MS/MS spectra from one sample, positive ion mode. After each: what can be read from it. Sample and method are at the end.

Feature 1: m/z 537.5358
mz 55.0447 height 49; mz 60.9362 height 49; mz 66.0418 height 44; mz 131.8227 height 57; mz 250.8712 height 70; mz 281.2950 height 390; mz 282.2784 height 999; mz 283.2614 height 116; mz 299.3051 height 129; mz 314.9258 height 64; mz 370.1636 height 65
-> [M+H]+ of C34H68N2O2; a weak lead is N-[2-(hexadecanoylamino)ethyl]hexadecanamide, CCCCCCCCCCCCCCCC(=O)NCCNC(=O)CCCCCCCCCCCCCCC or something close to it. Likely class: Fatty Acyls. This scan alone may not settle the call. Confidence 0.53. RT 2.8 min.
Candidates for C34H68N2O2 [M+H]+, with the chance of each: N-[2-(hexadecanoylamino)ethyl]hexadecanamide, CCCCCCCCCCCCCCCC(=O)NCCNC(=O)CCCCCCCCCCCCCCC (0.53) | something else (0.47)
Assigned peaks: 281.2950: C18H37N2+ | 282.2784: C18H36NO+ | 299.3051: C18H39N2O+

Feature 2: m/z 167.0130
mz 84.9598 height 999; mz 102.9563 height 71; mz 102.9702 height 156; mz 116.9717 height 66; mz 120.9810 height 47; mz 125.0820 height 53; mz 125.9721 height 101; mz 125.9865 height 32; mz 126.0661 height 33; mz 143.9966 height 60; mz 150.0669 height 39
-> Likely inorganic or metal-containing ion. Confidence 0.80. RT 2.8 min.

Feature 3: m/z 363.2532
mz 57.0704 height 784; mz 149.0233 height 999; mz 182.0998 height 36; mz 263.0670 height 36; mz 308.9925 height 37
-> Ion C22H35O4+, likely [M+H]+ of C22H34O4; structure open. Likely class: Benzene and substituted derivatives. Confidence 0.84. RT 2.8 min.
Candidates for C22H34O4 [M+H]+, with the chance of each: Diheptyl phthalate, CCCCCCCOC(=O)c1ccccc1C(=O)OCCCCCCC (0.30) | Diisoheptyl phthalate, CC(C)CCCCOC(=O)c1ccccc1C(=O)OCCCCC(C)C (0.12) | 2-tetradecoxycarbonylbenzoic acid, CCCCCCCCCCCCCCOC(=O)c1ccccc1C(=O)O (0.04) | 1-O-heptyl 2-O-(5-methylhexyl) benzene-1,2-dicarboxylate, CCCCCCCOC(=O)c1ccccc1C(=O)OCCCCC(C)C (0.04) | something else (0.50)
Assigned peaks: 57.0704: C4H9+ | 149.0233: C8H5O3+

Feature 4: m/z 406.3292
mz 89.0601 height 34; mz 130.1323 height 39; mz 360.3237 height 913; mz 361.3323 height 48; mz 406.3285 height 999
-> Ion formula probably C23H45NNaO3+. Confidence 0.82. RT 2.8 min.
Assigned peaks: 360.3237: C22H43NNaO+ (loss of CH2O2) | 406.3285: precursor

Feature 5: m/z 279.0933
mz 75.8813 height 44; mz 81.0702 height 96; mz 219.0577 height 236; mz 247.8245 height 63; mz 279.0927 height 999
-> Ion formula C18H16OP+; adduct and structure open. This scan alone may not settle the call. RT 2.9 min.

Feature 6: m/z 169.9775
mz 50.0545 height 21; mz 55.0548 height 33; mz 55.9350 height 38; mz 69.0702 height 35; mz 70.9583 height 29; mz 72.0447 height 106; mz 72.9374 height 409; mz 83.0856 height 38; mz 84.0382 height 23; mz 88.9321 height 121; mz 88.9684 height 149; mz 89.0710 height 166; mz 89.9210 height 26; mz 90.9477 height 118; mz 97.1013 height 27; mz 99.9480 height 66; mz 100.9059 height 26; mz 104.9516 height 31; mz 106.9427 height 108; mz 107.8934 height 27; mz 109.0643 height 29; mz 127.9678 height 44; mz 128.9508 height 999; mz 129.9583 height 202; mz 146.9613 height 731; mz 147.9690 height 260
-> Likely inorganic or metal-containing ion. Confidence 0.80. RT 3.0 min.

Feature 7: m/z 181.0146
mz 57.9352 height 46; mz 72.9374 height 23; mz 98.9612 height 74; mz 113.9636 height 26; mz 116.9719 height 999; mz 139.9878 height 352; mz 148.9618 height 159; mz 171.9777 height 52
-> Likely inorganic or metal-containing ion. Confidence 0.80. RT 3.0 min.

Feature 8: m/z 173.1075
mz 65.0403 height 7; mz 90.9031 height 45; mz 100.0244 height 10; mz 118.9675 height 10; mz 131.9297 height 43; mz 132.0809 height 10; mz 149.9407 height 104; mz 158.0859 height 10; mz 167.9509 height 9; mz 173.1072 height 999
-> Likely inorganic or metal-containing ion. Confidence 0.80. RT 3.0 min.

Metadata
MS platform: Q Exactive
Sample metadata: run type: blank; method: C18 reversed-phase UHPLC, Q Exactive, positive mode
Study: SEED - Rat Cecum
